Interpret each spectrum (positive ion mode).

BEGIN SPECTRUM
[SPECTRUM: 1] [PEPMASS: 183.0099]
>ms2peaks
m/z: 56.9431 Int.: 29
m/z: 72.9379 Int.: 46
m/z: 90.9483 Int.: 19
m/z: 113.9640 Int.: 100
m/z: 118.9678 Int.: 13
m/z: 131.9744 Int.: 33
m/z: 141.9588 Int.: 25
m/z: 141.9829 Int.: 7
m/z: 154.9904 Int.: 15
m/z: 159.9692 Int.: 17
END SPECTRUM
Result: Likely inorganic or metal-containing ion. (p = 0.80). Observed at 721 s.

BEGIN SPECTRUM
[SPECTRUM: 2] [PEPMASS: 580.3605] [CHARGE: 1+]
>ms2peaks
m/z: 56.0502 Int.: 3
m/z: 60.0816 Int.: 23 C3H10N+
m/z: 71.0737 Int.: 7
m/z: 86.0970 Int.: 63 C5H12N+
m/z: 98.9847 Int.: 3
m/z: 104.1075 Int.: 5 C5H14NO+
m/z: 124.9999 Int.: 33 C2H6O4P+
m/z: 184.0733 Int.: 100 C5H15NO4P+
m/z: 580.3601 Int.: 49 C28H55NO9P+ (precursor)
END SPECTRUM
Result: Ion C28H55NO9P+, likely [M+H]+ of C28H54NO9P; structure open. Class: Glycerophospholipids. (p = 0.78). Observed at 710 s.

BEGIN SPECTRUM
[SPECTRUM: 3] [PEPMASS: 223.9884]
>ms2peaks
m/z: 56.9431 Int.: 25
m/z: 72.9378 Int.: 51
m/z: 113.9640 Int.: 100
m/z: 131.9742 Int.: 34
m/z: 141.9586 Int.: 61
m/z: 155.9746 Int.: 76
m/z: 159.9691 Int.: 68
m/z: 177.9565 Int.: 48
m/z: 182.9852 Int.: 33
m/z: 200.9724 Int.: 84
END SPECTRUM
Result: Likely inorganic or metal-containing ion. (p = 0.80). Observed at 724 s.

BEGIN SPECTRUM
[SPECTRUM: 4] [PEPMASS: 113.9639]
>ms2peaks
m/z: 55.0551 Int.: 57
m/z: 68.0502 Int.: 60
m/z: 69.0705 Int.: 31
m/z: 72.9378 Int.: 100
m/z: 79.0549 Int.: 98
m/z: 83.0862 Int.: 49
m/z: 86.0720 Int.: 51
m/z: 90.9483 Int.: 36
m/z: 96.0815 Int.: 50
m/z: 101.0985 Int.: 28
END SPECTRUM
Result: Likely iron adduct ion: FeC2H4NO+. A better scan would help confirm this. (p = 0.95). Observed at 721 s.

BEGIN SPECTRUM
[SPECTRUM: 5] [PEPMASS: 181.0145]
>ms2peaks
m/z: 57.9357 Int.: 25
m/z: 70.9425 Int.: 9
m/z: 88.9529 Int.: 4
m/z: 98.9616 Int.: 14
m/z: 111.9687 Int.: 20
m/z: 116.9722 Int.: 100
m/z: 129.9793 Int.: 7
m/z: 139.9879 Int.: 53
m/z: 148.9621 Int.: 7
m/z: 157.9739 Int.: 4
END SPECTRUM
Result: Likely inorganic or metal-containing ion. (p = 0.80). Observed at 704 s.

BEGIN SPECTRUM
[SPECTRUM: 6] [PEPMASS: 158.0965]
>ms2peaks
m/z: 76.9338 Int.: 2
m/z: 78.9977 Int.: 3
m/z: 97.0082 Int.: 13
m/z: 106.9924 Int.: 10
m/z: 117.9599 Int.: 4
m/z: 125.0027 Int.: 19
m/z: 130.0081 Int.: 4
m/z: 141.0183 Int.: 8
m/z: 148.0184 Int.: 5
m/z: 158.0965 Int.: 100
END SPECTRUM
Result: Tentative composition C11H12N+. May be an in-source fragment. Observed at 724 s.

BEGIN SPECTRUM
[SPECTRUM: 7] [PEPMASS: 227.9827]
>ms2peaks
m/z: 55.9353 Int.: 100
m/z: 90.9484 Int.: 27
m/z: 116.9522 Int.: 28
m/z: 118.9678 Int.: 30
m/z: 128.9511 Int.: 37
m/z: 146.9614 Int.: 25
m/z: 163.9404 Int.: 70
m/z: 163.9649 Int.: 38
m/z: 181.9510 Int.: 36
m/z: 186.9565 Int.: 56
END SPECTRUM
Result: Likely inorganic or metal-containing ion. (p = 0.80). Observed at 709 s.

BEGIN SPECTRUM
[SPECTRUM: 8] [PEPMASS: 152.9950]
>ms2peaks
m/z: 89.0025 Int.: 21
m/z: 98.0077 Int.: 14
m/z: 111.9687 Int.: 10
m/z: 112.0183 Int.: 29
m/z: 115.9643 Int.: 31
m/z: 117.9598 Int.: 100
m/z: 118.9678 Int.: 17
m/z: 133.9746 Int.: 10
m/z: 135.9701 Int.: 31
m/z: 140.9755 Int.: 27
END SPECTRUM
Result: Likely inorganic or metal-containing ion. (p = 0.80). Observed at 725 s.

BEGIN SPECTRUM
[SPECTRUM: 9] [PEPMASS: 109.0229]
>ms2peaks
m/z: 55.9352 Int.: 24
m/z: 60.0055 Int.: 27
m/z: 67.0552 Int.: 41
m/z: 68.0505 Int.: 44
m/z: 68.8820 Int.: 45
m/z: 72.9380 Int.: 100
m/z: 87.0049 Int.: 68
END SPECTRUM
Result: Likely inorganic or metal-containing ion. A better scan would help confirm this. (p = 0.78). Observed at 722 s.

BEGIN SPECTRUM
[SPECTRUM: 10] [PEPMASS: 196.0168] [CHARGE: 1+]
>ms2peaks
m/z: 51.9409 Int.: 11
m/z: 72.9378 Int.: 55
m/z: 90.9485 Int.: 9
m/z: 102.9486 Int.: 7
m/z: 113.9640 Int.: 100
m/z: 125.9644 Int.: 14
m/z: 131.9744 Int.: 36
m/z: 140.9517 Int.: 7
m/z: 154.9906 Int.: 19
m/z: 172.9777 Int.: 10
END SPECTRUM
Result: Likely inorganic or metal-containing ion. (p = 0.80). Observed at 720 s.

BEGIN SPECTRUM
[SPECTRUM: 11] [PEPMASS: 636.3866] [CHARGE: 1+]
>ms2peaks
m/z: 60.0816 Int.: 20 C3H10N+
m/z: 71.0738 Int.: 6
m/z: 86.0970 Int.: 63 C5H12N+
m/z: 98.9844 Int.: 3
m/z: 104.1074 Int.: 6 C5H14NO+
m/z: 125.0000 Int.: 27 C2H6O4P+
m/z: 184.0734 Int.: 100 C5H15NO4P+
m/z: 503.0538 Int.: 3
m/z: 597.3511 Int.: 3
m/z: 636.3840 Int.: 29 C31H59NO10P+ (precursor)
END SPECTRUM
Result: Tentative composition C31H59NO10P+. Observed at 711 s.

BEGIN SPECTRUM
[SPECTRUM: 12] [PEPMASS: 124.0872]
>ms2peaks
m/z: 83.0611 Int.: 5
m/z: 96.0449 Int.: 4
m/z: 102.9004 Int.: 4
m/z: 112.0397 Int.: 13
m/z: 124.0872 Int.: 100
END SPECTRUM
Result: Composition C6H10N3+; not identified further. A better scan would help confirm this. Observed at 717 s.

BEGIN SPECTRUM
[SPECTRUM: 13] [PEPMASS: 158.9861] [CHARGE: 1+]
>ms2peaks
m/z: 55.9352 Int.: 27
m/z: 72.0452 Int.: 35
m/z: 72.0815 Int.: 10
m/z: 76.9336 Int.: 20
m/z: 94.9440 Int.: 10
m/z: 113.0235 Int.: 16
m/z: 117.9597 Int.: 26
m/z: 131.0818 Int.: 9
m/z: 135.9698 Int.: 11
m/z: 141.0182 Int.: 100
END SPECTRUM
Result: Unknown. Observed at 724 s.

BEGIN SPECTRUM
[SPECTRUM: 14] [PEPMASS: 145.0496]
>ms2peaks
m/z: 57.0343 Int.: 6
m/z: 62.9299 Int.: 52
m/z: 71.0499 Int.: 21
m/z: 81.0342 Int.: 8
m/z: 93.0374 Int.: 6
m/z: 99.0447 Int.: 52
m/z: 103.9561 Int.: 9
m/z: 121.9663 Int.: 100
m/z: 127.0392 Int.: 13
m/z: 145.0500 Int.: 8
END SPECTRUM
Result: Composition C6H9O4+; not identified further. Much of the strong signal is not assigned to this ion. Observed at 717 s.

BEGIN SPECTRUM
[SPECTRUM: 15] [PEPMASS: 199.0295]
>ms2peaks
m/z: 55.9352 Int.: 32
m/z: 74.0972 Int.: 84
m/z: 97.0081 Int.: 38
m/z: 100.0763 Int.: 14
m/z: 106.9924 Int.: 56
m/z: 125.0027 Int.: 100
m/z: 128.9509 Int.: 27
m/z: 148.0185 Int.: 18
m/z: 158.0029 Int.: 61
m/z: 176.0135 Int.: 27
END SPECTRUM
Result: Not annotated. Observed at 722 s.

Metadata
Mass spectrometer: Q Exactive
Run type: pooled QC
Dataset: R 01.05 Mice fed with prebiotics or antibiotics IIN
Keywords: Mice serum, antibiotics, prebiotics
